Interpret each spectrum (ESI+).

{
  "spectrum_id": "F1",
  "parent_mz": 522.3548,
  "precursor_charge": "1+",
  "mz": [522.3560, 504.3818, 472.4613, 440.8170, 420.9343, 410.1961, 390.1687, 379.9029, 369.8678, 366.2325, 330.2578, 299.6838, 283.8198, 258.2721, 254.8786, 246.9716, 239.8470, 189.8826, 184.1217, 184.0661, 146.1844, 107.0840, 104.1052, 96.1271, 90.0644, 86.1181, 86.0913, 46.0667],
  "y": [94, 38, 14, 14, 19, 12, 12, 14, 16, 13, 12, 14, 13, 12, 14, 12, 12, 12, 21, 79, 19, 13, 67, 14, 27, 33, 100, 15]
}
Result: Tentative composition C26H53NO7P+. Much of the strong signal is not assigned to this ion. It comes off at 119 s.

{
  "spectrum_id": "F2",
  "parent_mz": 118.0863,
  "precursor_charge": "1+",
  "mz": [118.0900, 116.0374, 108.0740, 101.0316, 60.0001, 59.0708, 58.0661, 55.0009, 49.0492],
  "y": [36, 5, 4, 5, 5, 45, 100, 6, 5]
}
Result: Composition C5H12NO2+; not identified further. It comes off at 148 s.

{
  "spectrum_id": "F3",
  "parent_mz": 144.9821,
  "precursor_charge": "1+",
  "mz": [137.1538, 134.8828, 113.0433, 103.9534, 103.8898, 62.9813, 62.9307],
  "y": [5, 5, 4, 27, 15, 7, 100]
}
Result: Likely inorganic or metal-containing ion. It comes off at 117 s.

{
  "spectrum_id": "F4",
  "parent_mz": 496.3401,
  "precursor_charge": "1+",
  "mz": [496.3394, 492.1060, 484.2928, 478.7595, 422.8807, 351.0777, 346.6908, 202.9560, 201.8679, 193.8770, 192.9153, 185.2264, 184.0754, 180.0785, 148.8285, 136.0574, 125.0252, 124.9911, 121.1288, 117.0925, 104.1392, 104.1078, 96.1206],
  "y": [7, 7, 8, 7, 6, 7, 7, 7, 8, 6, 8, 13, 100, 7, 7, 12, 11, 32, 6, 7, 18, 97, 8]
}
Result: Composition C24H51NO7P+; not identified further. It comes off at 118 s.

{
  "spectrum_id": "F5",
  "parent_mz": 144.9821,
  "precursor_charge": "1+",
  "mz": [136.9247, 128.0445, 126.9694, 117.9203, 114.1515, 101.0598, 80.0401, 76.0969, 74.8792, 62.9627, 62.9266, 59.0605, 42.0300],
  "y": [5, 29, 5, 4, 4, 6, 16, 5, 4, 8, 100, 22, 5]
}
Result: No confident formula. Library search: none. It comes off at 140 s.

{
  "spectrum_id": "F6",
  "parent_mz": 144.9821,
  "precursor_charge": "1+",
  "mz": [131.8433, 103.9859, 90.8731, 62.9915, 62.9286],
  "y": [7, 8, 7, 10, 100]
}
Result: Tentative composition C2H7ClO3P+. Much of the strong signal is not assigned to this ion. It comes off at 148 s.

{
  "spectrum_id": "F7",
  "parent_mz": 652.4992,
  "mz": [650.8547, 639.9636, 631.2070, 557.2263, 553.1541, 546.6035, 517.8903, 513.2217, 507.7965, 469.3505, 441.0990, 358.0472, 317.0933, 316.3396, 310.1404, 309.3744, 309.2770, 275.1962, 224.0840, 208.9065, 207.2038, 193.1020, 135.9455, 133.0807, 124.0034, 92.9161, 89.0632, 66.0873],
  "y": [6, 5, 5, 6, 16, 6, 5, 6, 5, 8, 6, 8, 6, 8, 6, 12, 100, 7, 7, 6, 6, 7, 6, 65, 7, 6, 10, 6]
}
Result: Tentative composition C34H70NO10+. It comes off at 142 s.

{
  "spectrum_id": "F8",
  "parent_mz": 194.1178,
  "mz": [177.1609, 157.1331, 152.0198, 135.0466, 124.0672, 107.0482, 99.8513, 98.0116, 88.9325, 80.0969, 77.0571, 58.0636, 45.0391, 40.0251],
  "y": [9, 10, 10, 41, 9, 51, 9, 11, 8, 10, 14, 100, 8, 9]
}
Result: Composition C11H16NO2+; not identified further. Much of the strong signal is not assigned to this ion. It comes off at 134 s.

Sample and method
Preparation in this study: Urine frozen at -80 C; analysed by Q-TOF LC-MS/MS in positive mode; pooled group samples injected at two volumes.
Method: Q-TOF LC-MS/MS positive mode
Run type: pooled QC
Study: Metabolomics Workbench ST000329 - GNPS - Minimal change disease and focal segmental sclerosis in urine
Tags: Metabolomics Workbench, ST000329, Metabolomics
